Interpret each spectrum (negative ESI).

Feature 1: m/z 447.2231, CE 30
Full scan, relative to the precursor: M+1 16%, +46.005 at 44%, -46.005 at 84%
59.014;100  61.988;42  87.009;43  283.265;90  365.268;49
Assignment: Best ion formula, uncertain: C21H35O10-. This scan alone may not settle the call. Eluted at 20.0 min.
Peak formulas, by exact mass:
  87.009 C3H3O3-
  59.014 C2H3O2-

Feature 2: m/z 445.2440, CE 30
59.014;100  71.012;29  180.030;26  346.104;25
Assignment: Best ion formula, uncertain: C22H37O9-. This scan alone may not settle the call. The spectrum may be mixed. Eluted at 20.0 min.
Peak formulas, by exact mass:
  59.014 C2H3O2-

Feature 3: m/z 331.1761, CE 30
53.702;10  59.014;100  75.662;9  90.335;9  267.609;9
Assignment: Composition C16H27O7-; not identified further. This scan alone may not settle the call. The spectrum may be mixed. Eluted at 20.0 min.
Peak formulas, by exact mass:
  59.014 C2H3O2-

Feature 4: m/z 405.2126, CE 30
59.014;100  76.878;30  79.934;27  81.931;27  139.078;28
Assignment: Best ion formula, uncertain: C19H33O9-. This scan alone may not settle the call. The spectrum may be mixed. Eluted at 20.0 min.

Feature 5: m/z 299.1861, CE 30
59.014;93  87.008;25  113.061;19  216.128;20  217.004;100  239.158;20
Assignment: Best ion formula, uncertain: C16H27O5-. This scan alone may not settle the call. The spectrum may be mixed. Eluted at 20.0 min.

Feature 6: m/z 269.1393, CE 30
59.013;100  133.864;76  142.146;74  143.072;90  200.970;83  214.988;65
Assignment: Best ion formula, uncertain: C14H21O5-. This scan alone may not settle the call. The spectrum may be mixed. Eluted at 20.0 min.

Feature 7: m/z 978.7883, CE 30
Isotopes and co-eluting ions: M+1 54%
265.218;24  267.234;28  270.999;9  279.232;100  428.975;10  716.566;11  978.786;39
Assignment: Best ion formula, uncertain: C58H109NO8P-. Another ion of the same compound would help confirm this. Eluted at 20.0 min.
Peak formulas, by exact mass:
  978.786 C58H109NO8P- (precursor)
  279.232 C18H31O2-
  265.218 C17H29O2-

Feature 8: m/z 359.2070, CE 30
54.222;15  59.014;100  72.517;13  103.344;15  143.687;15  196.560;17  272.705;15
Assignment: Best ion formula, uncertain: C18H31O7-. This scan alone may not settle the call. The spectrum may be mixed. Eluted at 20.0 min.
Peak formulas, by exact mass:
  59.014 C2H3O2-

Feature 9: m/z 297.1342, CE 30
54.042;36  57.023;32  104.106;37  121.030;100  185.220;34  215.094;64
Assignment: Best ion formula, uncertain: C15H21O6-. This scan alone may not settle the call. The spectrum may be mixed. Eluted at 20.0 min.

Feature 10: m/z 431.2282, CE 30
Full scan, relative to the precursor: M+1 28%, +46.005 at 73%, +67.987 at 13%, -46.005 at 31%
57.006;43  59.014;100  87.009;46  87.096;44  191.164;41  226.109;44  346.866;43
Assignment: Composition C21H35O9-; not identified further. This scan alone may not settle the call. Eluted at 20.0 min.

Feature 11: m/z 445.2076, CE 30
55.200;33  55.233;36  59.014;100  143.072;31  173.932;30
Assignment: Best ion formula, uncertain: C21H33O10-. This scan alone may not settle the call. The spectrum may be mixed. Eluted at 20.0 min.
Peak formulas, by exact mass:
  143.072 C7H11O3-
  59.014 C2H3O2-

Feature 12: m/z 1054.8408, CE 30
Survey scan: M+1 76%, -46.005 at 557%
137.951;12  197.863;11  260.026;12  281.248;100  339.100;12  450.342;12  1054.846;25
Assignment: Best ion formula, uncertain: C61H117NO10P-. Another ion of the same compound would help confirm this. Eluted at 20.0 min.
Peak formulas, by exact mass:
  1054.846 C61H117NO10P- (precursor)
  339.100 C16H20O6P-
  281.248 C18H33O2-

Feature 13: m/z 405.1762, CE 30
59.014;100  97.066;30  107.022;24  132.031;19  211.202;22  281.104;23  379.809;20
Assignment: Composition C18H29O10-; not identified further. This scan alone may not settle the call. The spectrum may be mixed. Eluted at 20.0 min.
Peak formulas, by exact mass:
  97.066 C6H9O-
  59.014 C2H3O2-

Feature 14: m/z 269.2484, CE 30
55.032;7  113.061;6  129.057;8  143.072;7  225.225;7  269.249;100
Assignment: Best ion formula, uncertain: C17H33O2-. This scan alone may not settle the call. The spectrum may be mixed. Eluted at 20.0 min.

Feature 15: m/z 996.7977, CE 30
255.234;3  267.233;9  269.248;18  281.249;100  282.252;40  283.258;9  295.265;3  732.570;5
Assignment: Ion C58H111NO9P-, likely [M-H]- of C58H112NO9P; structure open. Likely class: Glycerophospholipids. The spectrum may be mixed. Eluted at 20.0 min.
Peak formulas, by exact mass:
  281.249 C18H33O2-
  269.248 C17H33O2-
  267.233 C17H31O2-
Possible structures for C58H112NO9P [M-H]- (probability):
  CCCCCCC=CCCCCCCCCCC(=O)OCC(COP(=O)(O)OCCNC(=O)CCCCCCCCCCCCCCCCC)OC(=O)CCCCCCCCCCCCCCCC, p=22%
  CCCCCCCCC=CCCCCCCCC(=O)OC(COC(=O)CCCCCCCCCCCCCCCC)COP(=O)(O)OCCNC(=O)CCCCCCCCCCCCCCCCC, p=17%
  none of these, p=61%

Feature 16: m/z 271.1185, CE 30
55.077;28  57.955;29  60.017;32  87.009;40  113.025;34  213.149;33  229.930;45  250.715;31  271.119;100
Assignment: Composition C13H19O6-; not identified further. This scan alone may not settle the call. The spectrum may be mixed. Eluted at 20.0 min.

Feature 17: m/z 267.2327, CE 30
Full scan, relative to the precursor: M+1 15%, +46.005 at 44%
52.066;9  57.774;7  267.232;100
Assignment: Composition C17H31O2-; not identified further. May be an in-source fragment. Eluted at 20.0 min.

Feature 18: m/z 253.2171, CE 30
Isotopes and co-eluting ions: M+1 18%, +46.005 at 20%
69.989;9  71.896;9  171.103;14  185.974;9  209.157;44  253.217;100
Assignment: Ion C16H29O2-, likely [M-H]- of C16H30O2; structure open. Eluted at 20.0 min.

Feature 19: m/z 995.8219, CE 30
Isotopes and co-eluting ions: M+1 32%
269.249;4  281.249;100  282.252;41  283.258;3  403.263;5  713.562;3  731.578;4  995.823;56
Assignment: [M-H]- of C59H114NO8P; a weak lead is CCCCCCC=CCCCCCCCCCC(=O)OC(COC=CCCCCCCCCCCCCCCCCCCCCCCCCCC)COP(=O)(O)OCCNC(=O)CCCCCCC or something close to it. Likely class: Glycerophospholipids. The selected precursor is its M+1 isotope peak. Eluted at 20.0 min.

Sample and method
Organism: Caenorhabditis elegans
Instrument: Thermo Orbitrap ID-X Tribrid
Preparation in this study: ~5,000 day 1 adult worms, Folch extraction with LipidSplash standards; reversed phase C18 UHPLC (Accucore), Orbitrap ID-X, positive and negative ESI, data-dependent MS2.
Time: day 1 adult
Material: whole worms (day 1 adults)
Genotype: osm-8(dr170) mutant
Method: negative mode lipidomics, C18
Medium: NGM plates with OP50, 51 mM NaCl
Study: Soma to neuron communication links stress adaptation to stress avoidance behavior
